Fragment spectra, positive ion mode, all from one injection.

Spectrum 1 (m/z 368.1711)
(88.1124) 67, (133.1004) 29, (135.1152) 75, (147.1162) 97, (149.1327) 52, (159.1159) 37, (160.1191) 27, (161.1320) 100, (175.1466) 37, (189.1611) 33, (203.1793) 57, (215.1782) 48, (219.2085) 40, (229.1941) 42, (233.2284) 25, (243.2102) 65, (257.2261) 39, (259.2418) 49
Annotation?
Low-mass fragments fit 161.1320 C12H17+, 159.1159 C12H15+, 149.1327 C11H17+, 147.1162 C11H15+, 133.1004 C10H13+, 88.1124 C5H14N+. Elutes at 10.7 min.

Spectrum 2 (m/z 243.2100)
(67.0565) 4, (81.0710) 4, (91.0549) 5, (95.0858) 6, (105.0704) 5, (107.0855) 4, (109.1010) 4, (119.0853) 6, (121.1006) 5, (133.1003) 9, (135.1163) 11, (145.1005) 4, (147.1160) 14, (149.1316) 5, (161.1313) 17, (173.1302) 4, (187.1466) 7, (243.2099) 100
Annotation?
The ion is C18H27+. Elutes at 10.7 min.
Peaks: 91.0549 C7H7+; 95.0858 C7H11+; 105.0704 C8H9+; 107.0855 C8H11+; 109.1010 C8H13+; 119.0853 C9H11+; 121.1006 C9H13+; 133.1003 C10H13+; 135.1163 C10H15+; 145.1005 C11H13+; 147.1160 C11H15+; 149.1316 C11H17+; 243.2099 C18H27+ precursor

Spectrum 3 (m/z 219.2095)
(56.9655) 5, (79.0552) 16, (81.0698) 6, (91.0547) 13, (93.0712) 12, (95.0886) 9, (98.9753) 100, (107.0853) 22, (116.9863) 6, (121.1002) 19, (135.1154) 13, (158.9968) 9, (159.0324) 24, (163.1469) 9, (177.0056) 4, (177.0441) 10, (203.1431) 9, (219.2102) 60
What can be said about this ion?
Best ion formula, uncertain: C16H27+. The call may need more than this one scan. Elutes at 10.5 min.

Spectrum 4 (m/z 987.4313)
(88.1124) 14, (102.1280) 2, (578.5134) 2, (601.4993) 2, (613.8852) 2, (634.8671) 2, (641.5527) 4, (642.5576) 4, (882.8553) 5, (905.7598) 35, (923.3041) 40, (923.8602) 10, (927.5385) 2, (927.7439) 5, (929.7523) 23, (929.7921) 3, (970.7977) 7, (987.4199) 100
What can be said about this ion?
Low-mass fragments fit 102.1280 C6H16N+, 88.1124 C5H14N+. Elutes at 10.5 min.

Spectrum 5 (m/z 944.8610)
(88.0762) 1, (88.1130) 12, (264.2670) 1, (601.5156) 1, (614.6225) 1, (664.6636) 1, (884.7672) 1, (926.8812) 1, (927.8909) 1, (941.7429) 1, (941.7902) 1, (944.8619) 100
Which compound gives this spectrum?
Best ion formula, uncertain: C60H114NO6+. Elutes at 10.4 min.
Peaks: 264.2670 C18H34N+; 601.5156 C39H69O4+; 614.6225 C42H80NO+; 664.6636 C43H86NO3+; 944.8619 C60H114NO6+ precursor

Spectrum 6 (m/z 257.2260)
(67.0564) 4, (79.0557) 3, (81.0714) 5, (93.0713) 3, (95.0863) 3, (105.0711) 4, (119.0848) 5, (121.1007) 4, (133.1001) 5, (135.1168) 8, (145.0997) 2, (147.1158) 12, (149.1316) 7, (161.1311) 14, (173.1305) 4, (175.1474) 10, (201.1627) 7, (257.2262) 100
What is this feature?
The ion is C19H29+. Likely class: Steroids and steroid derivatives. Elutes at 10.5 min.
Peaks: 95.0863 C7H11+; 119.0848 C9H11+; 121.1007 C9H13+; 133.1001 C10H13+; 135.1168 C10H15+; 147.1158 C11H15+; 149.1316 C11H17+; 175.1474 C13H19+; 201.1627 C15H21+; 257.2262 C19H29+ precursor
Structure candidates, most likely first: Androstane-3,17-diol, CC12CCC3C(CCC4CC(O)CCC43C)C1CCC2O as [M+H-2H2O]+ (0.17); CC12CCCC1C1CC=C3CC(O)CCC3(C)C1CC2 as [M+H-H2O]+ (0.09); CC12CCCC=C1CCC1C2CCC2(C)C(O)CCC12 as [M+H-H2O]+ (0.09); something else (0.65)

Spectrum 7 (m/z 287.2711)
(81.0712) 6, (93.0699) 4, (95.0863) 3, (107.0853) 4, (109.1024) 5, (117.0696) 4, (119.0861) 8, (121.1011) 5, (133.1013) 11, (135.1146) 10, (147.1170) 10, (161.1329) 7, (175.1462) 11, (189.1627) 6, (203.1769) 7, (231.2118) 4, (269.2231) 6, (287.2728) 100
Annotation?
The ion is C21H35+. Elutes at 10.5 min.
Peaks: 93.0699 C7H9+; 95.0863 C7H11+; 107.0853 C8H11+; 117.0696 C9H9+; 119.0861 C9H11+; 121.1011 C9H13+; 133.1013 C10H13+; 147.1170 C11H15+; 161.1329 C12H17+; 189.1627 C14H21+; 231.2118 C17H27+; 287.2728 C21H35+ precursor

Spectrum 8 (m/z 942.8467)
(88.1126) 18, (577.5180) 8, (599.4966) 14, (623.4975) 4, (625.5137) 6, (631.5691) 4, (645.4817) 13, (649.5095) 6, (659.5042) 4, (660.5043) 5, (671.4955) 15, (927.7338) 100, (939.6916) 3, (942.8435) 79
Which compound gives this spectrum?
The ion is C60H112NO6+. This scan alone may not settle the call. Elutes at 10.3 min.

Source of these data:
Organism: Homo sapiens
Preparation in this study: Serum lipid extraction.
Study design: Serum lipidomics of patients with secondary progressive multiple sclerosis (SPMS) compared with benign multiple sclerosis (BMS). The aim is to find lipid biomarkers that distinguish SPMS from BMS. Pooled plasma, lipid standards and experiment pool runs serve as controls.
Method: LC-QTOF positive mode
Clinical group: benign multiple sclerosis
Material: serum
Project: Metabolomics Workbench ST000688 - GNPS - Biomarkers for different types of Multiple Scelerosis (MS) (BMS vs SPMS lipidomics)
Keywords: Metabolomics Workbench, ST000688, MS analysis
